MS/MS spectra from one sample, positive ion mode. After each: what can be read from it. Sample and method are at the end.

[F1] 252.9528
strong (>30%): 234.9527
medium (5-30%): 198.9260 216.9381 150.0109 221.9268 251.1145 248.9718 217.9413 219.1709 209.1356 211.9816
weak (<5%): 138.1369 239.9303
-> Reads as inorganic or metal-containing ion. Estimated probability 0.80. Retention 163 s.

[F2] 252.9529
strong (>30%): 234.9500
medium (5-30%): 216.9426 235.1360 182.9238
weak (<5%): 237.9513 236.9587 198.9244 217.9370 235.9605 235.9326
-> Reads as inorganic or metal-containing ion. Estimated probability 0.80. Retention 170 s.

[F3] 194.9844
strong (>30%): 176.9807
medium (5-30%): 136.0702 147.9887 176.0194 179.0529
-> Reads as inorganic or metal-containing ion. A better scan would help confirm this. Estimated probability 0.78. Retention 171 s.

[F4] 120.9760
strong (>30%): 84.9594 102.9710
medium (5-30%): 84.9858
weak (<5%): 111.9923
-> Reads as inorganic or metal-containing ion. A better scan would help confirm this. Estimated probability 0.72. Retention 174 s.

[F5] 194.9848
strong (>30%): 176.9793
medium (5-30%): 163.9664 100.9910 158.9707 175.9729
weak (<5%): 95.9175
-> Reads as inorganic or metal-containing ion. A better scan would help confirm this. Estimated probability 0.78. Retention 194 s.

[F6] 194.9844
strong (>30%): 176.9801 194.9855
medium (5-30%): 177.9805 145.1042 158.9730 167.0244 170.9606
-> Reads as inorganic or metal-containing ion. Estimated probability 0.80. Retention 200 s.

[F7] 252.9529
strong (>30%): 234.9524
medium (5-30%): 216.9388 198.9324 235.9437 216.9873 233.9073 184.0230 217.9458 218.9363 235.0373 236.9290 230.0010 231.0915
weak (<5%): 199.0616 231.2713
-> Reads as inorganic or metal-containing ion. Estimated probability 0.80. Retention 204 s.

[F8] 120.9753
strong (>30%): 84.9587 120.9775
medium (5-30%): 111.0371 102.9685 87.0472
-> Reads as inorganic or metal-containing ion. A better scan would help confirm this. Estimated probability 0.78. Retention 209 s.

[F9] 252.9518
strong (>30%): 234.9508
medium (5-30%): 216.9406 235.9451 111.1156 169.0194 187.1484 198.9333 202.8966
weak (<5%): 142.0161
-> Reads as inorganic or metal-containing ion. Estimated probability 0.80. Retention 210 s.

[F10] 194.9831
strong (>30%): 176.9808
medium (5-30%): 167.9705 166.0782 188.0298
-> Reads as inorganic or metal-containing ion. A better scan would help confirm this. Estimated probability 0.78. Retention 210 s.

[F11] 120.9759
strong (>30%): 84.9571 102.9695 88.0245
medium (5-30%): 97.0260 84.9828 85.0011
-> Reads as inorganic or metal-containing ion. A better scan would help confirm this. Estimated probability 0.76. Retention 211 s.

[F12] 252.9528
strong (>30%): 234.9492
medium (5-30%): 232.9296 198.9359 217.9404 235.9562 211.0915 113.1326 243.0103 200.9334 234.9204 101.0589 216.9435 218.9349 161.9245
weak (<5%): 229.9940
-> Reads as inorganic or metal-containing ion. A better scan would help confirm this. Estimated probability 0.78. Retention 214 s.

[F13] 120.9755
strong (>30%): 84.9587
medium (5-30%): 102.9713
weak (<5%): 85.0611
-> Reads as inorganic or metal-containing ion. A better scan would help confirm this. Estimated probability 0.76. Retention 222 s.

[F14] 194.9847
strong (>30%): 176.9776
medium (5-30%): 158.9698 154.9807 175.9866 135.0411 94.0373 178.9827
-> Reads as inorganic or metal-containing ion. A better scan would help confirm this. Estimated probability 0.75. Retention 231 s.

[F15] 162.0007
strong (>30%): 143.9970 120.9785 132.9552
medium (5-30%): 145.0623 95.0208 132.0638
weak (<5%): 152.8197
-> Reads as inorganic or metal-containing ion. A better scan would help confirm this. Estimated probability 0.75. Retention 234 s.

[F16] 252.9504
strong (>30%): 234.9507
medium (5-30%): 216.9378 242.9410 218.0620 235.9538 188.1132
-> Reads as inorganic or metal-containing ion. Estimated probability 0.80. Retention 238 s.

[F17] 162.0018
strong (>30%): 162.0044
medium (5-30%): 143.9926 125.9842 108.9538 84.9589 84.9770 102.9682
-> Reads as inorganic or metal-containing ion. Estimated probability 0.80. Retention 242 s.

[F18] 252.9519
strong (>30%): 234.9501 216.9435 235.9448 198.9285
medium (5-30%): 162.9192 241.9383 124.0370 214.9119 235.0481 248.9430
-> Reads as inorganic or metal-containing ion. Estimated probability 0.80. Retention 248 s.

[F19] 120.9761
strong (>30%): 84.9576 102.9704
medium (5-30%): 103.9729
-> Reads as inorganic or metal-containing ion. A better scan would help confirm this. Estimated probability 0.77. Retention 252 s.

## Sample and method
Instrument: maXis
Sample: run type: pooled QC; method: C18 reverse phase, ESI positive, maXis
Study: Shiseido skin samples
MassIVE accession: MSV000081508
